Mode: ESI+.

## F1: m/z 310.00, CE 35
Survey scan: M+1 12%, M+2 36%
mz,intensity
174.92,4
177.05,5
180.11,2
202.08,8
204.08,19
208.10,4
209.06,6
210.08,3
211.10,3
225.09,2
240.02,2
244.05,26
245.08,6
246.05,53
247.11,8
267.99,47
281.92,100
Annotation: Likely inorganic or metal-containing ion. This scan alone may not settle the call. tR 4.1 min.

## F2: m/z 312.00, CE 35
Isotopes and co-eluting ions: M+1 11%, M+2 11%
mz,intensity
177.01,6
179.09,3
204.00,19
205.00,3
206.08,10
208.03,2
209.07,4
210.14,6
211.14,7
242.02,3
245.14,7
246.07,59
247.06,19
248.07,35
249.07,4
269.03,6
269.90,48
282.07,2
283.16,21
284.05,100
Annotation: Likely inorganic or metal-containing ion. This scan alone may not settle the call. tR 4.1 min.

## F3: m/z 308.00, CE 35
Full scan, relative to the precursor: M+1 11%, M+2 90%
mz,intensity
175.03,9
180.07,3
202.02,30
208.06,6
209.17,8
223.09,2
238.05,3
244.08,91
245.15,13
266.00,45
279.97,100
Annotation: Likely inorganic or metal-containing ion. This scan alone may not settle the call. tR 4.1 min.

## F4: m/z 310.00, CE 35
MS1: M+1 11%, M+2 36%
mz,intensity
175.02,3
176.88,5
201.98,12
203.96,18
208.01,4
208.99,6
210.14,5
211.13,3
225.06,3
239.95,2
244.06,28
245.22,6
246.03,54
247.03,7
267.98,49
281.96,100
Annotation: Likely inorganic or metal-containing ion. This scan alone may not settle the call. tR 4.1 min.

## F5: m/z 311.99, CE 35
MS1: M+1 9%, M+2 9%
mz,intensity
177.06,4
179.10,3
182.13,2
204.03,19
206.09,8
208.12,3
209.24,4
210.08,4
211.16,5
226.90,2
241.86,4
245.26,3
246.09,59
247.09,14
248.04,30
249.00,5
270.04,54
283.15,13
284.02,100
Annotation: Likely inorganic or metal-containing ion. This scan alone may not settle the call. tR 4.1 min.

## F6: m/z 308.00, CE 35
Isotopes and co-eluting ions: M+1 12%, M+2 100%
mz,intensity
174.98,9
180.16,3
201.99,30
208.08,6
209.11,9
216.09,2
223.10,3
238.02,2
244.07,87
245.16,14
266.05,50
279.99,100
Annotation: Likely inorganic or metal-containing ion. This scan alone may not settle the call. tR 4.1 min.

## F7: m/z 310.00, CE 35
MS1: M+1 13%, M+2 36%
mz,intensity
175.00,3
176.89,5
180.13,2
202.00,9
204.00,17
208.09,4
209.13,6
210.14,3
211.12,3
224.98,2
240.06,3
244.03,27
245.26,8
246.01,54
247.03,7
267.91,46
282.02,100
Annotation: Likely inorganic or metal-containing ion. This scan alone may not settle the call. tR 4.1 min.

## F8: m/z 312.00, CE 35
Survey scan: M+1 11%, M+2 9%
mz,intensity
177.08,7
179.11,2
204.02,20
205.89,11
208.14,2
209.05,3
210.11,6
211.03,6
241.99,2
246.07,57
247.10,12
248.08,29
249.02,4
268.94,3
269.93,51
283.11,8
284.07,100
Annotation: Likely inorganic or metal-containing ion. This scan alone may not settle the call. tR 4.1 min.

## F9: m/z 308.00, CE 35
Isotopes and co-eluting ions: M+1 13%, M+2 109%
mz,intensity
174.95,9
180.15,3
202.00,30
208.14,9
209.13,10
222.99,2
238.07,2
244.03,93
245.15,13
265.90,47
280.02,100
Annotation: Likely inorganic or metal-containing ion. This scan alone may not settle the call. tR 4.2 min.

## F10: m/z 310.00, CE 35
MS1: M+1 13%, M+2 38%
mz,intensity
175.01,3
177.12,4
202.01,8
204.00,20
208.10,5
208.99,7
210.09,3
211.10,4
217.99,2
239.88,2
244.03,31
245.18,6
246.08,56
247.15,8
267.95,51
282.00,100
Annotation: Likely inorganic or metal-containing ion. This scan alone may not settle the call. tR 4.2 min.

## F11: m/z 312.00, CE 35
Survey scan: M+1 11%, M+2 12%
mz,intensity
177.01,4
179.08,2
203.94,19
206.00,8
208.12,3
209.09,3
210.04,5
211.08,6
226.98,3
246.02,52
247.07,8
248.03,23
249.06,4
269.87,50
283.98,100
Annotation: Likely inorganic or metal-containing ion. This scan alone may not settle the call. tR 4.2 min.

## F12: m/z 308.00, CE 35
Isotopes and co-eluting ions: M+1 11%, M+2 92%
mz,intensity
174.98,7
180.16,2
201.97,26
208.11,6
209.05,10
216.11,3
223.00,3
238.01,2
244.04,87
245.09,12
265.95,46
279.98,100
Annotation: Likely inorganic or metal-containing ion. This scan alone may not settle the call. tR 4.2 min.

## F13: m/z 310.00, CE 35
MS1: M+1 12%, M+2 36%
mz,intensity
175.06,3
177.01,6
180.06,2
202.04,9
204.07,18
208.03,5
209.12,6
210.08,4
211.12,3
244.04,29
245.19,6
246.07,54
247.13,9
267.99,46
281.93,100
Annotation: Likely inorganic or metal-containing ion. This scan alone may not settle the call. tR 4.2 min.

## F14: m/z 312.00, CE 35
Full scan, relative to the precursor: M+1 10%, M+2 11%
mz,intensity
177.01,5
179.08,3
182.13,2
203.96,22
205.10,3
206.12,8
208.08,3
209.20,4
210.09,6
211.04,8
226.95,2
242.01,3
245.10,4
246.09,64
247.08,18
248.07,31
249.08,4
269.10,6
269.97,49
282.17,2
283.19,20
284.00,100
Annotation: Likely inorganic or metal-containing ion. This scan alone may not settle the call. tR 4.2 min.

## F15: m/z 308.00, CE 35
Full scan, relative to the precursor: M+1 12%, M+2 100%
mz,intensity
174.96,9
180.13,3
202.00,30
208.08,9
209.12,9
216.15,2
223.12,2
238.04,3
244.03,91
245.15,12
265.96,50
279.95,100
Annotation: Likely inorganic or metal-containing ion. This scan alone may not settle the call. tR 4.2 min.

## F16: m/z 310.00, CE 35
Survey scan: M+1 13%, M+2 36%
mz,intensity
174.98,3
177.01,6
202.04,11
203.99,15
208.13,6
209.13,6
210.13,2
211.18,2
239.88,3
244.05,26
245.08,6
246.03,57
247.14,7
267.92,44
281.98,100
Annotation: Likely inorganic or metal-containing ion. This scan alone may not settle the call. tR 4.2 min.

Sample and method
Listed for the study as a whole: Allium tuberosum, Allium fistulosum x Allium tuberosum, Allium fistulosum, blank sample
Acquired on: LTQ-FT (Thermo Fisher Scientific)
Sample: cultivar: Nakamidori; tissue: leaf; organism: Allium fistulosum x Allium tuberosum
Title: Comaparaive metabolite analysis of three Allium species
